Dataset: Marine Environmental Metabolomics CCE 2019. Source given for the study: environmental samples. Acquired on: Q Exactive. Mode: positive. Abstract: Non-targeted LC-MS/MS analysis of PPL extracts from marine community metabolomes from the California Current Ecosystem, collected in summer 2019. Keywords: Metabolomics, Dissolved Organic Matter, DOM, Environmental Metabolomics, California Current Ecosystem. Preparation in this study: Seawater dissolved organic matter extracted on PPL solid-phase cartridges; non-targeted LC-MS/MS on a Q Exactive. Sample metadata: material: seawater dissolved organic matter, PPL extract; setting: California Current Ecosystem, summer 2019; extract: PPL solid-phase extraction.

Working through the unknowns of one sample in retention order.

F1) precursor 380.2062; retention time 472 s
257.1539 (19) = C17H21O2+, 271.1698 (31) = C18H23O2+, 285.1484 (20) = C18H21O3+, 299.1643 (47) = C19H23O3+, 303.1588 (23), 317.1750 (50) = C19H25O4+, 327.1591 (32) = C20H23O4+, 345.1694 (100), 363.1422 (19), 363.1804 (90) = C20H27O6+
Ion C20H30NO6+, likely [M+NH4]+ of C20H26O6; structure open. Confidence 0.98.

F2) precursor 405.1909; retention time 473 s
119.0859 (22) = C9H11+, 133.1017 (20) = C10H13+, 145.1013 (21) = C11H13+, 157.1015 (21) = C12H13+, 285.1489 (21) = C18H21O3+, 299.1638 (21), 327.1602 (22) = C20H23O4+, 341.1751 (25) = C21H25O4+, 387.1774 (45), 405.1926 (100) = C22H29O7+ precursor
Ion C22H29O7+, likely [M+H]+ of C22H28O7; structure open. Confidence 0.82.

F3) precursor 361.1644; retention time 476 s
255.1375 (26), 269.1541 (21) = C18H21O2+, 297.1487 (24) = C19H21O3+, 297.1853 (20), 301.1440 (26) = C18H21O4+, 315.1595 (29) = C19H23O4+, 315.1958 (20), 343.1541 (36) = C20H23O5+, 343.1911 (33), 361.1636 (100) = C20H25O6+ precursor
Ion C20H25O6+, likely [M+H]+ of C20H24O6; structure open. Confidence 0.71.

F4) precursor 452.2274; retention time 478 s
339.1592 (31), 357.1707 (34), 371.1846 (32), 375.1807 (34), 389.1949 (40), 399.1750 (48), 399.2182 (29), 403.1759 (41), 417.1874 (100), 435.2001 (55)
Ion C23H34NO8+, likely [M+NH4]+ of C23H30O8; structure open.

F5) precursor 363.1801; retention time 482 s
157.1011 (36) = C12H13+, 171.1167 (37) = C13H15+, 257.1537 (44) = C17H21O2+, 271.1692 (47) = C18H23O2+, 285.1490 (39) = C18H21O3+, 299.1640 (77) = C19H23O3+, 317.1750 (63) = C19H25O4+, 327.1588 (53), 345.1693 (96), 363.1801 (100) = C20H27O6+ precursor
Ion C20H27O6+, likely [M+H]+ of C20H26O6; structure open. Confidence 0.94.

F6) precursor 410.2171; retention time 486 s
269.1553 (27) = C18H21O2+, 297.1489 (27) = C19H21O3+, 315.1590 (43) = C19H23O4+, 329.1747 (52) = C20H25O4+, 333.1698 (45) = C19H25O5+, 347.1860 (46) = C20H27O5+, 357.1689 (44), 361.1651 (39) = C20H25O6+, 375.1799 (100), 393.1922 (74) = C21H29O7+
Ion C21H32NO7+, likely [M+NH4]+ of C21H28O7; structure open. Confidence 0.94.

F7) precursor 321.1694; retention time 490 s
119.0858 (36) = C9H11+, 159.1168 (44) = C12H15+, 201.1279 (38) = C14H17O+, 215.1429 (43) = C15H19O+, 257.1535 (62) = C17H21O2+, 275.1645 (69) = C17H23O3+, 279.0954 (75), 285.1488 (52) = C18H21O3+, 303.1592 (88) = C18H23O4+, 321.1702 (100) = C18H25O5+ precursor
Ion C18H25O5+, likely [M+H]+ of C18H24O5; structure open. Confidence 0.86.

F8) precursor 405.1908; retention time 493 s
107.0858 (20) = C8H11+, 119.0860 (21) = C9H11+, 121.1014 (21) = C9H13+, 145.1016 (24) = C11H13+, 157.1016 (21) = C12H13+, 341.1742 (24), 341.2112 (20), 369.1671 (33), 387.1795 (22), 405.1914 (100) = C22H29O7+ precursor
Ion C22H29O7+, likely [M+H]+ of C22H28O7; structure open. Confidence 0.87.

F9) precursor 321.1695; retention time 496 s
157.1011 (17) = C12H13+, 159.1171 (17) = C12H15+, 215.1426 (15), 243.1379 (16) = C16H19O2+, 257.1541 (26) = C17H21O2+, 261.1494 (17) = C16H21O3+, 275.1650 (26) = C17H23O3+, 279.0952 (100), 303.1597 (32) = C18H23O4+, 321.1714 (39) = C18H25O5+ precursor
Ion C18H25O5+, likely [M+H]+ of C18H24O5; structure open. Confidence 0.86.

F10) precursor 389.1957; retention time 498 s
119.0858 (17) = C9H11+, 145.1016 (16) = C11H13+, 173.0966 (18) = C12H13O+, 269.1537 (17) = C18H21O2+, 325.1792 (24), 329.1751 (20) = C20H25O4+, 343.1903 (26) = C21H27O4+, 353.1743 (24), 371.1859 (41) = C22H27O5+, 389.1956 (100) = C22H29O6+ precursor
Ion C22H29O6+, likely [M+H]+ of C22H28O6; structure open. Confidence 0.77.

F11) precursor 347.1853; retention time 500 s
157.1016 (22) = C12H13+, 226.2164 (58), 227.2198 (54), 228.2229 (100), 269.1530 (20), 283.1693 (44) = C19H23O2+, 301.1797 (35) = C19H25O3+, 311.1643 (26) = C20H23O3+, 329.1745 (60), 347.1850 (81) = C20H27O5+ precursor
Composition C20H27O5+; not identified further. Confidence 1.00.

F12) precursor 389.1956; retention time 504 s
145.1013 (21) = C11H13+, 283.1685 (19), 297.1858 (17) = C20H25O2+, 311.1643 (20) = C20H23O3+, 325.1801 (28) = C21H25O3+, 329.1748 (20) = C20H25O4+, 343.1903 (27) = C21H27O4+, 353.1738 (18), 371.1850 (47), 389.1952 (100) = C22H29O6+ precursor
Ion C22H29O6+, likely [M+H]+ of C22H28O6; structure open. Confidence 0.75.

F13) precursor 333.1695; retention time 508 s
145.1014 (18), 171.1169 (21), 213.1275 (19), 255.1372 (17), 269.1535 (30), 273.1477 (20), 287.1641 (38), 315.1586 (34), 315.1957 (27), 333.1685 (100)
Neutral losses: CH2O2 to 287.1641, CH2O2 + H2O to 269.1535, C6H10O5 to 171.1169. Fragments with one fitting formula: 171.1169 C13H15+, 145.1014 C11H13+. No confident formula. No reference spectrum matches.

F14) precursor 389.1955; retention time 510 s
107.0859 (15) = C8H11+, 133.1014 (14) = C10H13+, 171.1168 (18) = C13H15+, 283.1697 (16) = C19H23O2+, 311.1643 (20) = C20H23O3+, 325.1798 (20) = C21H25O3+, 343.1908 (21) = C21H27O4+, 353.1746 (15), 371.1843 (39), 389.1951 (100) = C22H29O6+ precursor
Ion C22H29O6+, likely [M+H]+ of C22H28O6; structure open. Confidence 0.85.
Possible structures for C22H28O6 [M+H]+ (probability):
  Quassin, COC1=CC(C)C2CC3OC(=O)CC4C(C)=C(OC)C(=O)C(C2(C)C1=O)C34C 45%
  COC1=CC(C)C2CC3OC(=O)C=C4C(C)C5OCOC5C(C43C)C2(C)C1=O 5%
  CC1=CC23C(=O)C(C=C(CO)C(O)C24OC(=O)COC14)C1C(CC3C)C1(C)C 5%
  C=C1CCC2C(C)(C=O)C(=O)CCC2(C)C1CC=C1C(=O)OCC1OC(C)=O 3%
  other 42%

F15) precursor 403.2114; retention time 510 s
105.0703 (27) = C8H9+, 119.0856 (32) = C9H11+, 129.0184 (29) = C5H5O4+, 133.1010 (27) = C10H13+, 159.1168 (28) = C12H15+, 339.1952 (31), 357.2069 (31) = C22H29O4+, 367.1900 (38), 385.2032 (68), 403.2123 (100) = C23H31O6+ precursor
Composition C23H31O6+; not identified further. Confidence 0.99.
